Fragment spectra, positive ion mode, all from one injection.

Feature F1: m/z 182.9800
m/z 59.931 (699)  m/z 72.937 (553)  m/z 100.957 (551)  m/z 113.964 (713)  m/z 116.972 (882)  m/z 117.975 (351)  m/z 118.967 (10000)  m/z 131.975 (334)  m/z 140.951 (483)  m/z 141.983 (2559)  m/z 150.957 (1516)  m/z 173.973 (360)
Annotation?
Reads as inorganic or metal-containing ion. Confidence 0.80. RT = 4.9 min

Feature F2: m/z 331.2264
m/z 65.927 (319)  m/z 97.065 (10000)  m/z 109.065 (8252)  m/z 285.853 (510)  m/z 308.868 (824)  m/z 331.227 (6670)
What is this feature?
[M+H]+ of C21H30O3; best candidate, uncertain: 21-hydroxyprogesterone64-85-7, CC12CCC(=O)C=C1CCC1C2CCC2(C)C(C(=O)CO)CCC12. Likely class: Steroids and steroid derivatives. Confidence 0.52. RT = 5.0 min.
Ranked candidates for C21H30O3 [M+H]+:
  21-hydroxyprogesterone64-85-7, CC12CCC(=O)C=C1CCC1C2CCC2(C)C(C(=O)CO)CCC12 0.52
  16alpha-hydroxyprogesterone, CC(=O)C1C(O)CC2C3CCC4=CC(=O)CCC4(C)C3CCC21C 0.15
  hydroxyprogesterone, CC(=O)C1(O)CCC2C3CCC4=CC(=O)CCC4(C)C3CCC21C 0.07
  CC12CCC(=O)C=C1CCC1C2CCC2(C)C1CCC21OC1(C)O 0.06
  CCC12CCC3C(CCC4=CC(=O)CCC43C)C1CCC2C(=O)O 0.04
  not listed 0.16
Peaks:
  97.065: C6H9O+
  109.065: C7H9O+
  331.227: C21H31O3+ (precursor)

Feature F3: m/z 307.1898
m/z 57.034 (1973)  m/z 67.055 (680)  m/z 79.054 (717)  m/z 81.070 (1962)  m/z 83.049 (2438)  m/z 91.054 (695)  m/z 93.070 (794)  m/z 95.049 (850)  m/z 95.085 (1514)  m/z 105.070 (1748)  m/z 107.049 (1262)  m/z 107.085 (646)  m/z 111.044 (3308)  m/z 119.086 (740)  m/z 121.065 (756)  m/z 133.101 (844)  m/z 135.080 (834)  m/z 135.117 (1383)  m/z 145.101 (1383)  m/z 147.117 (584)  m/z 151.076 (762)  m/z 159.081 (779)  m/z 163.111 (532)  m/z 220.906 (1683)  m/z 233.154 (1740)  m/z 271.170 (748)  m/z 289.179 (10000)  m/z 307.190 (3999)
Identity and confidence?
A weak lead: FA 18:5;O2, C18H26O4, [M+H]+. Confidence 0.51. RT = 4.9 min.
Peaks:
  57.034: C3H5O+
  67.055: C5H7+
  79.054: C6H7+
  81.070: C6H9+
  83.049: C5H7O+
  91.054: C7H7+
  93.070: C7H9+
  95.049: C6H7O+
  95.085: C7H11+
  105.070: C8H9+
  107.049: C7H7O+
  107.085: C8H11+
  111.044: C6H7O2+ (C12H20O2 lost)
  119.086: C9H11+ (C9H16O4 lost)
  121.065: C8H9O+ (C10H18O3 lost)
  133.101: C10H13+ (C8H14O4 lost)
  135.080: C9H11O+ (C9H16O3 lost)
  135.117: C10H15+ (C8H12O4 lost)
  145.101: C11H13+ (C7H14O4 lost)
  147.117: C11H15+ (C7H12O4 lost)
  151.076: C9H11O2+ (C9H16O2 lost)
  159.081: C11H11O+ (C7H16O3 lost)
  163.111: C11H15O+ (C7H12O3 lost)
  233.154: C15H21O2+ (C3H6O2 lost)
  271.170: C18H23O2+ (2 H2O lost)
  289.179: C18H25O3+ (H2O lost)
  307.190: C18H27O4+ (precursor)

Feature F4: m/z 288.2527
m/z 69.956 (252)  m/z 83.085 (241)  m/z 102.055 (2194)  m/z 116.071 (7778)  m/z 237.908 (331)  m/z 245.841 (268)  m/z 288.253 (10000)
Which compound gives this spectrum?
Likely 2-(dodecylamino)-3-hydroxybutanoic acid, CCCCCCCCCCCCNC(C(=O)O)C(C)O or a close isomer (C16H33NO3, [M+H]+). Confidence 0.78. RT = 5.1 min.
Ranked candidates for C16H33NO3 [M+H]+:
  2-(dodecylamino)-3-hydroxybutanoic acid, CCCCCCCCCCCCNC(C(=O)O)C(C)O 0.34
  3-[2-hydroxydodecyl(methyl)amino]propanoic acid, CCCCCCCCCCC(O)CN(C)CCC(=O)O 0.06
  not listed 0.60
Peaks:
  102.055: C4H8NO2+ (C12H26O lost)
  116.071: C5H10NO2+ (C11H24O lost)
  288.253: C16H34NO3+ (precursor)

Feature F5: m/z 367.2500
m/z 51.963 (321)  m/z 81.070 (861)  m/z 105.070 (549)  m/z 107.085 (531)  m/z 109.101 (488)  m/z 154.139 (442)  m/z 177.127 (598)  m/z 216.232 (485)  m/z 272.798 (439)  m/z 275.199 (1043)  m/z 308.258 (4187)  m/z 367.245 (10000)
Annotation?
By mass alone: 109.101 C8H13+, 107.085 C8H11+, 105.070 C8H9+, 81.070 C6H9+. RT = 4.9 min

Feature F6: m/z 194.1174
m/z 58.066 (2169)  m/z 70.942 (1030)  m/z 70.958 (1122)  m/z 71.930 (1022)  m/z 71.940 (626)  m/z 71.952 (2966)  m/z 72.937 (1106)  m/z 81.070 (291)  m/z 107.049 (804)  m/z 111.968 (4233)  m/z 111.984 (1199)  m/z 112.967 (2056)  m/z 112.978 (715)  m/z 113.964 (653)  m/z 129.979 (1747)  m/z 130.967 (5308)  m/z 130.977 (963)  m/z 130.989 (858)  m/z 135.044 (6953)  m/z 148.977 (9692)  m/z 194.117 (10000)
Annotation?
The ion is C11H16NO2+. Some main peaks are unassigned, so the spectrum may be mixed. RT = 5.0 min

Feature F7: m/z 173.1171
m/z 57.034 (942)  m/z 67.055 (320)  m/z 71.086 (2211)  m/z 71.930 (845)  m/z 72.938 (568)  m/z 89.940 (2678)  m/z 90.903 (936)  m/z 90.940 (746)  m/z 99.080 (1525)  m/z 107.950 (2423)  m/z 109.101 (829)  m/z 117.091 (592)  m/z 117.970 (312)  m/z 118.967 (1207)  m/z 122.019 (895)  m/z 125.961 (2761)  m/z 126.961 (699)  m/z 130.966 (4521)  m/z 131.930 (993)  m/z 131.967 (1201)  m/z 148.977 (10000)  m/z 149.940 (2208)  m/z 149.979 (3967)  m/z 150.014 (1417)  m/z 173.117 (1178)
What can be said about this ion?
The ion is C9H17O3+. A better scan would help confirm this. Some main peaks are unassigned, so the spectrum may be mixed. RT = 5.2 min

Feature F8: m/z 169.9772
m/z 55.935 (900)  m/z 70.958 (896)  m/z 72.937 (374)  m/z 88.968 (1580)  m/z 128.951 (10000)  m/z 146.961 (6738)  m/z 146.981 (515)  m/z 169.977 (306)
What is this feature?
Reads as inorganic or metal-containing ion. Confidence 0.80. RT = 5.0 min

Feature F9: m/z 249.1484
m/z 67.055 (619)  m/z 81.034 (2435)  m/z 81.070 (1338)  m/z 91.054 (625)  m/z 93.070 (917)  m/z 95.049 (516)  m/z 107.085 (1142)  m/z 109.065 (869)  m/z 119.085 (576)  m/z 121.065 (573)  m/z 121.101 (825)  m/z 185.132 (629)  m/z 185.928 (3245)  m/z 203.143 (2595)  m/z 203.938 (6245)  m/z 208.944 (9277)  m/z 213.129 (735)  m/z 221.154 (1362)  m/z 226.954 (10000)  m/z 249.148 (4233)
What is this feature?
The ion is C15H21O3+. A better scan would help confirm this. Some main peaks are unassigned, so the spectrum may be mixed. RT = 5.0 min

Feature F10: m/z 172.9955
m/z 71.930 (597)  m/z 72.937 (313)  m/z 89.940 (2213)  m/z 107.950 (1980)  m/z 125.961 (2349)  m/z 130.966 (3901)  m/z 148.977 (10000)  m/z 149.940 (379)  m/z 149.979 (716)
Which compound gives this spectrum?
Reads as inorganic or metal-containing ion. Confidence 0.80. RT = 5.0 min

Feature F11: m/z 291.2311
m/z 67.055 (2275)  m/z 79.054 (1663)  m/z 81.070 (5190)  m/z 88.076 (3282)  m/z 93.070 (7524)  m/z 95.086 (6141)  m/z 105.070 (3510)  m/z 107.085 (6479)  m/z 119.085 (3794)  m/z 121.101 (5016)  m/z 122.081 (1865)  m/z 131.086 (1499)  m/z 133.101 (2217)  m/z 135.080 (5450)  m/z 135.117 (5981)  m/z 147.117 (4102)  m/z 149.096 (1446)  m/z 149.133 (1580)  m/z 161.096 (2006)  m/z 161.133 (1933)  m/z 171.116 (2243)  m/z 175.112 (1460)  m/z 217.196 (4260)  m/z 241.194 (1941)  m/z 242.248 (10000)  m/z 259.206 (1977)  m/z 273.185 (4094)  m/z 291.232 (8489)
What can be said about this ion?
The ion is C19H31O2+. Confidence 0.99. RT = 5.1 min.
Peaks:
  67.055: C5H7+
  79.054: C6H7+
  81.070: C6H9+
  93.070: C7H9+ (C12H22O2 lost)
  95.086: C7H11+ (C12H20O2 lost)
  105.070: C8H9+ (C11H22O2 lost)
  107.085: C8H11+ (C11H20O2 lost)
  119.085: C9H11+ (C10H20O2 lost)
  121.101: C9H13+ (C10H18O2 lost)
  131.086: C10H11+ (C9H20O2 lost)
  133.101: C10H13+ (C9H18O2 lost)
  135.080: C9H11O+ (C10H20O lost)
  135.117: C10H15+ (C9H16O2 lost)
  147.117: C11H15+ (C8H16O2 lost)
  149.096: C10H13O+ (C9H18O lost)
  149.133: C11H17+ (C8H14O2 lost)
  161.096: C11H13O+ (C8H18O lost)
  161.133: C12H17+ (C7H14O2 lost)
  175.112: C12H15O+ (C7H16O lost)
  241.194: C18H25+ (CH6O2 lost)
  259.206: C18H27O+ (CH4O lost)
  291.232: C19H31O2+ (precursor)

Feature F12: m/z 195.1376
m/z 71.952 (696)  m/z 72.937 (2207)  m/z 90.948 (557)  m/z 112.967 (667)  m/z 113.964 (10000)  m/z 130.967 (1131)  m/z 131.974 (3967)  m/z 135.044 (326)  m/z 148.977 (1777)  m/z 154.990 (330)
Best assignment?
C12H19O2+; most likely C12H18O2 as [M+H]+. No structure assigned. Some main peaks are unassigned, so the spectrum may be mixed. RT = 5.1 min

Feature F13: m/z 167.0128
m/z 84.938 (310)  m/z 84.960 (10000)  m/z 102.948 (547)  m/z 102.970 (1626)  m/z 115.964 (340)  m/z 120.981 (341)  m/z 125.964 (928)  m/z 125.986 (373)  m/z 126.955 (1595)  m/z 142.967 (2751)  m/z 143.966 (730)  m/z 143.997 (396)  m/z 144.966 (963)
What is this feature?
Reads as inorganic or metal-containing ion. Confidence 0.80. RT = 4.9 min

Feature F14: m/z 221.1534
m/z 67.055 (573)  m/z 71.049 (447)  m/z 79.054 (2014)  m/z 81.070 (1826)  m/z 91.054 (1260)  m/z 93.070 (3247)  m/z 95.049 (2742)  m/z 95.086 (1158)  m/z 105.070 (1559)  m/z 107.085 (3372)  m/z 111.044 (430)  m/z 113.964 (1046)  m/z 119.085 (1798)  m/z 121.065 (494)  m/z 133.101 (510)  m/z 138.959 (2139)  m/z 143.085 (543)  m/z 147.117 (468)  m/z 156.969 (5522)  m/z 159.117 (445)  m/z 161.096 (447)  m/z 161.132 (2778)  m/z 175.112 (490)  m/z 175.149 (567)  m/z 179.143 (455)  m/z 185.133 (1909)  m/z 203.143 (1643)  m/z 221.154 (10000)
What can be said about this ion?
The ion is C14H21O2+. Confidence 1.00. RT = 5.0 min.
Peaks:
  67.055: C5H7+ (C9H14O2 lost)
  71.049: C4H7O+ (C10H14O lost)
  79.054: C6H7+ (C8H14O2 lost)
  81.070: C6H9+ (C8H12O2 lost)
  91.054: C7H7+ (C7H14O2 lost)
  93.070: C7H9+ (C7H12O2 lost)
  95.049: C6H7O+ (C8H14O lost)
  95.086: C7H11+ (C7H10O2 lost)
  105.070: C8H9+ (C6H12O2 lost)
  107.085: C8H11+ (C6H10O2 lost)
  111.044: C6H7O2+ (C8H14 lost)
  119.085: C9H11+ (C5H10O2 lost)
  121.065: C8H9O+ (C6H12O lost)
  133.101: C10H13+ (C4H8O2 lost)
  143.085: C11H11+ (C3H10O2 lost)
  147.117: C11H15+ (C3H6O2 lost)
  159.117: C12H15+ (C2H6O2 lost)
  161.096: C11H13O+ (C3H8O lost)
  161.132: C12H17+ (C2H4O2 lost)
  175.112: C12H15O+ (C2H6O lost)
  175.149: C13H19+ (CH2O2 lost)
  179.143: C12H19O+ (C2H2O lost)
  185.133: C14H17+ (2 H2O lost)
  203.143: C14H19O+ (H2O lost)
  221.154: C14H21O2+ (precursor)

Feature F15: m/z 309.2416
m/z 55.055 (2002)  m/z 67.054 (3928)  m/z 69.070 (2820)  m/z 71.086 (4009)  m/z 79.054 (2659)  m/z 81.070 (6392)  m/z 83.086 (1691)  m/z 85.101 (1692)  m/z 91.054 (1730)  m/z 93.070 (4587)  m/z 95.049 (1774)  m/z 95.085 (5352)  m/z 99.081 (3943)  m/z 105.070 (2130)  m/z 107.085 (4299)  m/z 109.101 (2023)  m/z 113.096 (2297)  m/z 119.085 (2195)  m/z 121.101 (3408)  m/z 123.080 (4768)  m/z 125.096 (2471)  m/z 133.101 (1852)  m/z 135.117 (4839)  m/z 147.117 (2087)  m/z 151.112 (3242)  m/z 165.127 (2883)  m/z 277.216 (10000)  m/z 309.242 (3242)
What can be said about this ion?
Probably FA 18:3;O methyl ester, C19H32O3, as [M+H]+. Confidence 0.73. RT = 5.1 min.
Peaks:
  55.055: C4H7+
  67.054: C5H7+
  69.070: C5H9+
  71.086: C5H11+
  79.054: C6H7+
  81.070: C6H9+
  83.086: C6H11+
  85.101: C6H13+
  91.054: C7H7+
  93.070: C7H9+
  95.049: C6H7O+
  95.085: C7H11+
  99.081: C6H11O+
  105.070: C8H9+
  107.085: C8H11+
  109.101: C8H13+
  113.096: C7H13O+ (C12H20O2 lost)
  119.085: C9H11+ (C10H22O3 lost)
  121.101: C9H13+ (C10H20O3 lost)
  123.080: C8H11O+ (C11H22O2 lost)
  125.096: C8H13O+ (C11H20O2 lost)
  133.101: C10H13+ (C9H20O3 lost)
  135.117: C10H15+ (C9H18O3 lost)
  147.117: C11H15+ (C8H18O3 lost)
  151.112: C10H15O+ (C9H18O2 lost)
  165.127: C11H17O+ (C8H16O2 lost)
  277.216: C18H29O2+ (CH4O lost)
  309.242: C19H33O3+ (precursor)

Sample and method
Species: Mus musculus
Instrument: Q Exactive
Study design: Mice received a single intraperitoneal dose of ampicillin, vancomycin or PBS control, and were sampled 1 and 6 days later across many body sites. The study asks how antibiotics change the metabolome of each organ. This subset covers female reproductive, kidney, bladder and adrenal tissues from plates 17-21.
Sex: female
Material: adrenal gland
Method: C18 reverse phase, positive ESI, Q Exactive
Extract: methanol-water (1:1)
Study: ABX 3D Mouse Plates 17-21
